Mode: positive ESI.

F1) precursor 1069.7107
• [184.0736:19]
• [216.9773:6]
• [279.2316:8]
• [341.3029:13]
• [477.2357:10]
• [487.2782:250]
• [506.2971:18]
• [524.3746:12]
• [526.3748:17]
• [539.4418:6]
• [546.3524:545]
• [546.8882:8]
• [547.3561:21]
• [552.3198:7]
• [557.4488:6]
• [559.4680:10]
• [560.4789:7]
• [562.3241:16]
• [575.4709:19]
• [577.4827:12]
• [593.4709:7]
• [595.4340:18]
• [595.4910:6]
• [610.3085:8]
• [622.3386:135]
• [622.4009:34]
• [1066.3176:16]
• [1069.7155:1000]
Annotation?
Composition C52H108N2NaO14P2+; not identified further. This ion alone may not settle the call. RT 149 s.

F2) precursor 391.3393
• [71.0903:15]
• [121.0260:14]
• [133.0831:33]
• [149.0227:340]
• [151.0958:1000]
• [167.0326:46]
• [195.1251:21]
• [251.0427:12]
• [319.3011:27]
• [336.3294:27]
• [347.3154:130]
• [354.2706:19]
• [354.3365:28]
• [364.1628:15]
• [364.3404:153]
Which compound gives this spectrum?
Tentatively 2-[2-[2-(2-tetradecoxyethoxy)ethoxy]ethoxy]ethanol, CCCCCCCCCCCCCCOCCOCCOCCOCCO or a related isomer (C22H46O5, [M+H]+). A better scan would help confirm this. RT 161 s.
Annotated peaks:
- m/z 347.3154 C20H43O4+ (C2H4O lost)
- m/z 151.0958 C6H15O4+
Candidates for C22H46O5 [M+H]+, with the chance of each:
- 2-[2-[2-(2-tetradecoxyethoxy)ethoxy]ethoxy]ethanol, CCCCCCCCCCCCCCOCCOCCOCCOCCO: 54%
- other: 46%

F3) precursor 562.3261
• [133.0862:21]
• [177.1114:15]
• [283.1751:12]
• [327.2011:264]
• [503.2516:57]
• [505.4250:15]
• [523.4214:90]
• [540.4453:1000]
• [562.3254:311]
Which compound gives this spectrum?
Tentative composition C26H54KNO7P+. This ion alone may not settle the call. Much of the strong signal is not assigned to this ion. RT 144 s.

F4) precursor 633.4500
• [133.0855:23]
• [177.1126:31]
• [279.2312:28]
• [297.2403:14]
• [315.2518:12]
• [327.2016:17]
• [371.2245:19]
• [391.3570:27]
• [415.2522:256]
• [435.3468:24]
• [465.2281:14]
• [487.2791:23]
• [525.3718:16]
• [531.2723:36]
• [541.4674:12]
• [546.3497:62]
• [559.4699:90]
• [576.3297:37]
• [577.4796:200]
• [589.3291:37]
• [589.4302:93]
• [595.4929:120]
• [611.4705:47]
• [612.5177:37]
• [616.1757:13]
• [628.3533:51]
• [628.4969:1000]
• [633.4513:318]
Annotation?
Tentative composition C32H66NaO10+. This ion alone may not settle the call. Much of the strong signal is not assigned to this ion. RT 146 s.

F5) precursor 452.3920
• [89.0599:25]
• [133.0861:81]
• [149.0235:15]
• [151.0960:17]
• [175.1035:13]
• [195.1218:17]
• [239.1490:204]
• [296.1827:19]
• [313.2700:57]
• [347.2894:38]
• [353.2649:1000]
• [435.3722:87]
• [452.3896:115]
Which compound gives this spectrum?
Ion C24H54NO6+, likely [M+NH4]+ of C24H50O6; structure open. Much of the strong signal is not assigned to this ion. RT 167 s.

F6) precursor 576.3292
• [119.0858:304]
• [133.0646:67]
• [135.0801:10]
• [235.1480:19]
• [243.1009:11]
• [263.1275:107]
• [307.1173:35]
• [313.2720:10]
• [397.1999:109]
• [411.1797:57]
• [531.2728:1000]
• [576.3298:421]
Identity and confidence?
Losses from the precursor: C2H7N to 531.2728. By mass alone: 119.0858 C9H11+. Ranked ion formulas (unconfirmed): C28H51NO9P+ 0.32; C35H46NO6+ 0.25. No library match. RT 164 s.

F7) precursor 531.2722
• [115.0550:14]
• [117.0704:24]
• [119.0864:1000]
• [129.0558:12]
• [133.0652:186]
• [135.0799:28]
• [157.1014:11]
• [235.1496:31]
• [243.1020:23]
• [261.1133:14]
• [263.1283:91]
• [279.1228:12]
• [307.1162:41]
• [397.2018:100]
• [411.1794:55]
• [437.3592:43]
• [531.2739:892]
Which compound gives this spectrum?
Tentative composition C33H39O6+. This ion alone may not settle the call. RT 169 s.
Annotated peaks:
- m/z 531.2739 C33H39O6+ precursor
- m/z 411.1794 C24H27O6+
- m/z 397.2018 C24H29O5+
- m/z 307.1162 C16H19O6+
- m/z 263.1283 C15H19O4+
- m/z 133.0652 C9H9O+
- m/z 119.0864 C9H11+

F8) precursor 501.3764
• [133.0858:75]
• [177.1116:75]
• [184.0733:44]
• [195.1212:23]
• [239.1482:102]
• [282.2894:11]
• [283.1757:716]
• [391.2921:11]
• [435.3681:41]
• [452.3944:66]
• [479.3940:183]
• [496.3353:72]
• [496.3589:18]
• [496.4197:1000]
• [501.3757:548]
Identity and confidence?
Tentative composition C26H54NaO7+. RT 148 s.

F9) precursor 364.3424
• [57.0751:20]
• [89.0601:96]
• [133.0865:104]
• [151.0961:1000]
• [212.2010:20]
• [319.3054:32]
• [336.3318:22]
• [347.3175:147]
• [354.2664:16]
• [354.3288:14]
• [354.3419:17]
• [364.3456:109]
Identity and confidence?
Tentatively 2-[2-(2-tetradecoxyethoxy)ethoxy]ethanol, CCCCCCCCCCCCCCOCCOCCOCCO or a related isomer (C20H42O4, [M+NH4]+). Class: Organooxygen compounds. RT 160 s.
Annotated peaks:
- m/z 364.3456 C20H46NO4+ precursor
- m/z 347.3175 C20H43O4+ (NH3 lost)
- m/z 151.0961 C6H15O4+
Candidates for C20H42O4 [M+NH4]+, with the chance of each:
- 2-[2-(2-tetradecoxyethoxy)ethoxy]ethanol, CCCCCCCCCCCCCCOCCOCCOCCO: 57%
- other: 43%

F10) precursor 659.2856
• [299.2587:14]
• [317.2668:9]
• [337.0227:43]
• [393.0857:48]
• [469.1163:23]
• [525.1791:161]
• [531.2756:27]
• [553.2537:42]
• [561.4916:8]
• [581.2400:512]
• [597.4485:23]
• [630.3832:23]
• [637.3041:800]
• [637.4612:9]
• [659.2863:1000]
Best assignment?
Tentative composition C33H50NaO8P2+. RT 171 s.

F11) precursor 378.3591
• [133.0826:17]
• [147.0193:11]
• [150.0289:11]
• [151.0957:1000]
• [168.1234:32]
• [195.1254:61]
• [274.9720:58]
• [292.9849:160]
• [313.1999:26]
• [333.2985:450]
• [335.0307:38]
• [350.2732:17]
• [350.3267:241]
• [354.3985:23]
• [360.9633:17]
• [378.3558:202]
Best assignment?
Ion C21H48NO4+, likely [M+NH4]+ of C21H44O4; structure open. RT 140 s.
Annotated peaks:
- m/z 378.3558 C21H48NO4+ precursor
- m/z 333.2985 C19H41O4+ (C2H7N lost)
- m/z 151.0957 C6H15O4+
Candidates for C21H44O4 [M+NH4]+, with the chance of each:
- 2-[2-(2-pentadecoxyethoxy)ethoxy]ethanol, CCCCCCCCCCCCCCCOCCOCCOCCO: 42%
- other: 58%

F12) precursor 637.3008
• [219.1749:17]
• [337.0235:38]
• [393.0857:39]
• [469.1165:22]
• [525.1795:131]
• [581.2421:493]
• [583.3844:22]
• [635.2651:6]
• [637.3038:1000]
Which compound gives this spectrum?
Tentative composition C33H51O8P2+. This ion alone may not settle the call. RT 156 s.
Annotated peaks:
- m/z 637.3038 C33H51O8P2+ precursor
- m/z 581.2421 C29H43O8P2+ (C4H8 lost)
- m/z 525.1795 C25H35O8P2+
- m/z 469.1165 C21H27O8P2+
- m/z 393.0857 C15H23O8P2+
- m/z 337.0235 C11H15O8P2+

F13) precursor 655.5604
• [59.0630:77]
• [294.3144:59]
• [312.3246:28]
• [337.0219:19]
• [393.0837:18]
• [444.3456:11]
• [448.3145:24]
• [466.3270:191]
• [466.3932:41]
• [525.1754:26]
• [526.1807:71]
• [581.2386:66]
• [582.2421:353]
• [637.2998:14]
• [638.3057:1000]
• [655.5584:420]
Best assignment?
Tentative composition C38H75N2O6+. This ion alone may not settle the call. Much of the strong signal is not assigned to this ion. RT 177 s.

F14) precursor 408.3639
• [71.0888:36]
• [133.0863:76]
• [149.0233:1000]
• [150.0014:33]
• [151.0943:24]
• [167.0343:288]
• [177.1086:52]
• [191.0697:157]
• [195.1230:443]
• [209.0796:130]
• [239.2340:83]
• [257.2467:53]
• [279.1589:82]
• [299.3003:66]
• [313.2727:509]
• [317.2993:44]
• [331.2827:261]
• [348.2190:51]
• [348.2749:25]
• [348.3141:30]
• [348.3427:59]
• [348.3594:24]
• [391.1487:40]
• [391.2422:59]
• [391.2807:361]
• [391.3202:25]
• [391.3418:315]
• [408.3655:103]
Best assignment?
Composition C22H50NO5+; not identified further. RT 173 s.

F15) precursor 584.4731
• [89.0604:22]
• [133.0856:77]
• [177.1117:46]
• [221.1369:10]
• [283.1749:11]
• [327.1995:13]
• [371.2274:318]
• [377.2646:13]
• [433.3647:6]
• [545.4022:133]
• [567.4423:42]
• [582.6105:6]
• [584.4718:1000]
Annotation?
Ion C30H66NO9+, likely [M+NH4]+ of C30H62O9; structure open. RT 141 s.
Annotated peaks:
- m/z 584.4718 C30H66NO9+ precursor
- m/z 371.2274 C16H35O9+
- m/z 327.1995 C14H31O8+
- m/z 177.1117 C8H17O4+
- m/z 133.0856 C6H13O3+
- m/z 89.0604 C4H9O2+
Candidates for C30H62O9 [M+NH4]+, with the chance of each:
- CCCCCCCCCCCCCCOCCOCCOCCOCCOCCOCCOCCOCCO: 43%
- CCCCCCCCCCCCC(C)OCCOCCOCCOCCOCCOCCOCCOCCO (in silico): 5%
- other: 52%

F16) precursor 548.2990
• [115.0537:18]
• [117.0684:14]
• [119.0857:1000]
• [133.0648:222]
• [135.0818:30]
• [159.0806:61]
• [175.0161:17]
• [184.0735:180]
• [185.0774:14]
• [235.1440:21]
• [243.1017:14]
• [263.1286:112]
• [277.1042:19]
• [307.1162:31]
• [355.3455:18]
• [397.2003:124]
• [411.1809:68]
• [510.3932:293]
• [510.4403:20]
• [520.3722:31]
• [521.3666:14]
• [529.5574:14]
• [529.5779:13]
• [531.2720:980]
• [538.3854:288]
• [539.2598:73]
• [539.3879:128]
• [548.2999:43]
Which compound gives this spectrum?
Ion C33H42NO6+, likely [M+NH4]+ of C33H38O6; structure open. A better scan would help confirm this. RT 178 s.
Annotated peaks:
- m/z 548.2999 C33H42NO6+ precursor
- m/z 531.2720 C33H39O6+ (NH3 lost)
- m/z 411.1809 C24H27O6+
- m/z 397.2003 C24H29O5+
- m/z 263.1286 C15H19O4+
- m/z 184.0735 C9H12O4+•
- m/z 159.0806 C11H11O+
- m/z 133.0648 C9H9O+
- m/z 119.0857 C9H11+

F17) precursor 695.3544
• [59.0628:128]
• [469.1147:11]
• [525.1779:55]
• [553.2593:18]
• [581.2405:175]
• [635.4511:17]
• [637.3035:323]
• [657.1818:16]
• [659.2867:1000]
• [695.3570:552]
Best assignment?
Tentative composition C35H57N2O8P2+. This ion alone may not settle the call. Much of the strong signal is not assigned to this ion. RT 171 s.

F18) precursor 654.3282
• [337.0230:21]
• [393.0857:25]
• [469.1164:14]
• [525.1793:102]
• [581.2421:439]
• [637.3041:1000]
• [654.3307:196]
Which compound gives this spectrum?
Tentatively CC(C)(C)c1ccc(OP2(=O)OCC3(CO2)COP(=O)(Oc2ccc(C(C)(C)C)cc2C(C)(C)C)OC3)c(C(C)(C)C)c1 (C33H50O8P2, [M+NH4]+). RT 152 s.
Annotated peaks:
- m/z 654.3307 C33H54NO8P2+ precursor
- m/z 637.3041 C33H51O8P2+ (NH3 lost)
- m/z 581.2421 C29H43O8P2+ (C4H11N lost)
- m/z 525.1793 C25H35O8P2+
Candidates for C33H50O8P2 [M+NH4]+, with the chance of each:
- CC(C)(C)c1ccc(OP2(=O)OCC3(CO2)COP(=O)(Oc2ccc(C(C)(C)C)cc2C(C)(C)C)OC3)c(C(C)(C)C)c1: 63%
- other: 37%

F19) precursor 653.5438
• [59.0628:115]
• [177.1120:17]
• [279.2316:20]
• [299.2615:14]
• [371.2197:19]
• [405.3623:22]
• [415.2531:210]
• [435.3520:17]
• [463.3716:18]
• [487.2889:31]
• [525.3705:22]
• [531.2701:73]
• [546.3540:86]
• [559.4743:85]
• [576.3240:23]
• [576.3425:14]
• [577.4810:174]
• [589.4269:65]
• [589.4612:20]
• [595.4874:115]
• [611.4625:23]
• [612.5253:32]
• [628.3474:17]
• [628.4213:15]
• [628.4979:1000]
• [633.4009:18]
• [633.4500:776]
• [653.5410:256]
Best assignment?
Tentative composition C38H73N2O6+. This ion alone may not settle the call. Much of the strong signal is not assigned to this ion. RT 147 s.

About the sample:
Species: Homo sapiens
Sample: material: plasma
Dataset: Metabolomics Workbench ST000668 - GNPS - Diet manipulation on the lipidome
Tags: Metabolomics Workbench, ST000668, MS analysis
Accession: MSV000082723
